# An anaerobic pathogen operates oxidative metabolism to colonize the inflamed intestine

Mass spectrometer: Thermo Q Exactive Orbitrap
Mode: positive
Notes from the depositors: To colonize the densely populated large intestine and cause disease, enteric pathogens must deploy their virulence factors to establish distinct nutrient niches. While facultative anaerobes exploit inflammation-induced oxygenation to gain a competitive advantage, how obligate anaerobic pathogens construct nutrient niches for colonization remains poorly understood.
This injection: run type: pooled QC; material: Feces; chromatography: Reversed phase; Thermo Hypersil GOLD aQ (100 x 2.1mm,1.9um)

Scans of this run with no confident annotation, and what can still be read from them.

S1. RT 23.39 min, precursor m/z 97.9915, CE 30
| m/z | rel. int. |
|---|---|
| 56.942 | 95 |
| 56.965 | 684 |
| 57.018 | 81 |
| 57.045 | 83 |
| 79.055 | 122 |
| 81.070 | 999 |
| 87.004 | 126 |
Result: No confident formula. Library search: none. The spectrum may be mixed.

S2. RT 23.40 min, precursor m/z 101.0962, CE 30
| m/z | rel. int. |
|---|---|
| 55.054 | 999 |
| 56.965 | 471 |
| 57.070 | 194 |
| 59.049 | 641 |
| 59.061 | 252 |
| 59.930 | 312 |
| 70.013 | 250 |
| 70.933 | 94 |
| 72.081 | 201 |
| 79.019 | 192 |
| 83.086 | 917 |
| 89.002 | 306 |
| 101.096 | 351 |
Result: Precursor loses H2O to 83.086, C3H6 to 59.049, C2H6O to 55.054. Assigned ions: 83.086 C6H11+, 59.049 C3H7O+, 57.070 C4H9+, 55.054 C4H7+. C6H13O+; most likely C6H12O as [M+H]+. No structure assigned. The spectrum may be mixed.
Candidates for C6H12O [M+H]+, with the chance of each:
  Methyl isobutyl ketone, CC(=O)CC(C)C, p=34%
  3-Hexen-1-ol, CCC=CCCO, p=3%
  Ethyl isopropyl ketone, CCC(=O)C(C)C, p=3%
  other, p=60%

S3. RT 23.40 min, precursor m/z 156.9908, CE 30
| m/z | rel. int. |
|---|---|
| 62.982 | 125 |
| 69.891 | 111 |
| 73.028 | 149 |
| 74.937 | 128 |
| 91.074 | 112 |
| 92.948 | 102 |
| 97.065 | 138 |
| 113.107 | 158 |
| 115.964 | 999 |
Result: Reads as inorganic or metal-containing ion.

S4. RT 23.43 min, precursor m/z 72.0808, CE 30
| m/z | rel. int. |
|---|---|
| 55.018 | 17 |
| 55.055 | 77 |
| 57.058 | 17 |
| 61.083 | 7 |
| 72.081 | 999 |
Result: Precursor loses NH3 to 55.055. Ion formula C4H10N+; adduct and structure open.

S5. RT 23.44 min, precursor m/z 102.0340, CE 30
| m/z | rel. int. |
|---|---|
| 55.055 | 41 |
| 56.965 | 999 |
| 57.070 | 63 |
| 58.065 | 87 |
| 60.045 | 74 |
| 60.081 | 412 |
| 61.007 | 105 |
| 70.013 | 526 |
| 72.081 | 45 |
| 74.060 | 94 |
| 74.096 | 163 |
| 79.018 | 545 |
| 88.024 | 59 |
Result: No confident formula. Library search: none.

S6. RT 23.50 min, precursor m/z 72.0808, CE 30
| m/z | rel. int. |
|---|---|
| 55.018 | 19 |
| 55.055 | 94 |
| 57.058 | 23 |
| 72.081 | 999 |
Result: Precursor loses NH3 to 55.055. Ion formula C4H10N+; adduct and structure open.

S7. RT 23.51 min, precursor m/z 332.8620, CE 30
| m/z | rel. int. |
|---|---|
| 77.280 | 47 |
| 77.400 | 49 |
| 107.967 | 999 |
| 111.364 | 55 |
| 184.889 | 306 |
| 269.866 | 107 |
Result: Reads as inorganic or metal-containing ion.

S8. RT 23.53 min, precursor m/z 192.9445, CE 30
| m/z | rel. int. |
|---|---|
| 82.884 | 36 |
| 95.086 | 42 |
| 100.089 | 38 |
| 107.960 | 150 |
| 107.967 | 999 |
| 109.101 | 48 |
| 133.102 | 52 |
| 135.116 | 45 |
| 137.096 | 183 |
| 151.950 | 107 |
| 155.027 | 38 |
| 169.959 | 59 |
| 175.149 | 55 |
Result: No confident formula. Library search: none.

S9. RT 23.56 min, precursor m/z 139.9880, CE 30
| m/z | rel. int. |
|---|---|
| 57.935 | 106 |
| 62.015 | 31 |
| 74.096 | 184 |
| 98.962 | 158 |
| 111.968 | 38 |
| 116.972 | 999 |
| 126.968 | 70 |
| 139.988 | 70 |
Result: Reads as inorganic or metal-containing ion. This scan alone may not settle the call.

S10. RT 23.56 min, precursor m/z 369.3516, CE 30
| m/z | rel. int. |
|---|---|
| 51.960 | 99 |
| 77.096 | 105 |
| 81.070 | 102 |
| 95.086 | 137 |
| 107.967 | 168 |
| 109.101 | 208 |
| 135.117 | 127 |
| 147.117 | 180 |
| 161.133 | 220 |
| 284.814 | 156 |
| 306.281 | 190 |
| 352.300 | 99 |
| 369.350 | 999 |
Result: Fragment formulas: 161.133 C12H17+, 147.117 C11H15+, 135.117 C10H15+, 109.101 C8H13+, 95.086 C7H11+, 81.070 C6H9+. Tentatively Cholesterol, CC(C)CCCC(C)C1CCC2C3CC=C4CC(O)CCC4(C)C3CCC12C or a related isomer (C27H46O, [M+H-H2O]+).
Candidates, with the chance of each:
  5-beta-cholestan-3-beta,6-beta-diol, CC(C)CCCC(C)C1CCC2C3CC(O)C4CC(O)CCC4(C)C3CCC12C as [M+H-2H2O]+, p=7%
  Cholesterol, CC(C)CCCC(C)C1CCC2C3CC=C4CC(O)CCC4(C)C3CCC12C as [M+H-H2O]+, p=5%
  5beta-cholestane-3alpha,7alpha-diol, CC(C)CCCC(C)C1CCC2C3C(O)CC4CC(O)CCC4(C)C3CCC12C as [M+H-2H2O]+, p=5%
  CCCCCCC(C)C1CCC2C3CC=C4CC(O)CCC4(C)C3CCC12C as [M+H-H2O]+, p=4%
  other, p=79%

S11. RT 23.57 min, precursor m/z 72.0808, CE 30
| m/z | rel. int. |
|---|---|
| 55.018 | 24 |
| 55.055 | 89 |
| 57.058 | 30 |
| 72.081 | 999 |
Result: Precursor loses NH3 to 55.055. C4H10N+; most likely C4H9N as [M+H]+. No structure assigned.
Candidates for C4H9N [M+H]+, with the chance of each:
  Pyrrolidine, C1CCNC1, p=19%
  butan-2-imine, CCC(C)=N, p=4%
  other, p=77%

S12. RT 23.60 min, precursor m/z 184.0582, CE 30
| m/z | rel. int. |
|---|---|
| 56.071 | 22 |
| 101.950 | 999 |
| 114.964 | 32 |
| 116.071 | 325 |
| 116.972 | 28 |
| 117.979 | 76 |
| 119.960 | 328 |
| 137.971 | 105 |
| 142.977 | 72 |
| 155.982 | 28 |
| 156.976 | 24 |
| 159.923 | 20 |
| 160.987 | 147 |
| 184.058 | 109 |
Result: Reads as inorganic or metal-containing ion. The spectrum may be mixed.

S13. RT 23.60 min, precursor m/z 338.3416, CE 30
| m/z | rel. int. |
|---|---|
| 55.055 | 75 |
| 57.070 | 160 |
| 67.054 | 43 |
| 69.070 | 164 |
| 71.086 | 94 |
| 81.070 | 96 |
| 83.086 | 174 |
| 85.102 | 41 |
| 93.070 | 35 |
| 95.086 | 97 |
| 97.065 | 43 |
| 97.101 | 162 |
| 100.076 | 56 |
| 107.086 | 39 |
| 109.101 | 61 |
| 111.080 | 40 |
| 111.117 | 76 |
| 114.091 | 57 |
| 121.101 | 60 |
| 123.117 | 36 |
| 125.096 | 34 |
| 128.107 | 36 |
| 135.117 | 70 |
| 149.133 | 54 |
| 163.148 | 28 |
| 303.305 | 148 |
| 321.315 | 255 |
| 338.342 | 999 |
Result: Precursor loses NH3 to 321.315, H2O + NH3 to 303.305. C22H44NO+; most likely C22H43NO as [M+H]+. No structure assigned. Class: Fatty Acyls.

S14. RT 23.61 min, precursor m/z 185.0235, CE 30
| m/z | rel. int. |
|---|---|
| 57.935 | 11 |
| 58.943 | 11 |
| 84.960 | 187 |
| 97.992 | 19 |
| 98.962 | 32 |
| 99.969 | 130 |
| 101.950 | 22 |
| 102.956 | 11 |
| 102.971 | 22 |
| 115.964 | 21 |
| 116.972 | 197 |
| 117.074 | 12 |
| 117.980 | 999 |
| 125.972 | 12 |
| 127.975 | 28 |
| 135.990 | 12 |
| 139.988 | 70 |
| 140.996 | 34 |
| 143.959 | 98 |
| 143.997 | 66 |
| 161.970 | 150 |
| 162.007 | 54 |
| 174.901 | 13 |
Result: Reads as inorganic or metal-containing ion. This scan alone may not settle the call. The spectrum may be mixed.

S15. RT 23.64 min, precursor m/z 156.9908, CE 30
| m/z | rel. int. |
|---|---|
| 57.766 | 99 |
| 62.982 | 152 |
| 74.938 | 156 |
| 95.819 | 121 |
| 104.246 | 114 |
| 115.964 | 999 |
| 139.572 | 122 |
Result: Reads as inorganic or metal-containing ion. This scan alone may not settle the call.

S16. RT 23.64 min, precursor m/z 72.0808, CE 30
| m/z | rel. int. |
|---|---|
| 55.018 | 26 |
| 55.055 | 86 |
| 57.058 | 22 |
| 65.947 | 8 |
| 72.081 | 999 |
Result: Precursor loses NH3 to 55.055. Ion formula C4H10N+; adduct and structure open.

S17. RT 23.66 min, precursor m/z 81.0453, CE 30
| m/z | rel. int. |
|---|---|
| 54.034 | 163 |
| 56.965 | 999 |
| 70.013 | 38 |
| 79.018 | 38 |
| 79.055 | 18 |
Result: Fragments with one fitting formula: 54.034 C3H4N+. No confident formula. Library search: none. The spectrum may be mixed.

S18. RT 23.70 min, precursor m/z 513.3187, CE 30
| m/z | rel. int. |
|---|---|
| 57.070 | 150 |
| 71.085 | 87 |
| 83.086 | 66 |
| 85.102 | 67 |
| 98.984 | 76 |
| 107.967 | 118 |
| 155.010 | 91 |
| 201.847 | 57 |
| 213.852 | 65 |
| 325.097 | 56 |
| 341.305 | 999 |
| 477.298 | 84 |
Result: Fragment formulas: 477.298 C24H46O7P+, 341.305 C21H41O3+, 155.010 C3H8O5P+, 98.984 H4O4P+, 71.085 C5H11+, 57.070 C4H9+. Tentatively the lipid LPG 18:0 (C24H49O9P, [M+H]+).

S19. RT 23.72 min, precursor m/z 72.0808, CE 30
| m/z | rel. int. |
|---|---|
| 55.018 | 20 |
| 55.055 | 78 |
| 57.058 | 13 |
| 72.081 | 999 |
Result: Precursor loses NH3 to 55.055. Ion formula C4H10N+; adduct and structure open.
